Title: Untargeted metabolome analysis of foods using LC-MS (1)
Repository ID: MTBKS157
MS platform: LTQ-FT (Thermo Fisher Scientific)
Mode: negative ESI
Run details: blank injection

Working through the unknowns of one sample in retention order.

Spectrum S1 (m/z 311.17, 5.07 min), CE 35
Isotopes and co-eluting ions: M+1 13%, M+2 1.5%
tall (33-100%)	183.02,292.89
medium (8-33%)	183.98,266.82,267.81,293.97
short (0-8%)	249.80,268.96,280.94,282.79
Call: Best ion formula, uncertain: C17H27O3S-. The call may need more than this one scan.

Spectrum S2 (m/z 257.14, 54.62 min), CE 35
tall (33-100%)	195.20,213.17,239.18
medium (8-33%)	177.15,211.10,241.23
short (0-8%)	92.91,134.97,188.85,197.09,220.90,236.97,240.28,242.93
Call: Best ion formula, uncertain: C13H21O5-. The call may need more than this one scan.

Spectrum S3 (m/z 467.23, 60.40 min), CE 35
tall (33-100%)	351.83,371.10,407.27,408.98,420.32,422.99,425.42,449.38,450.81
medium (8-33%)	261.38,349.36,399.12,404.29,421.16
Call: Best ion formula, uncertain: C24H35O9-. The call may need more than this one scan. The spectrum may be mixed.
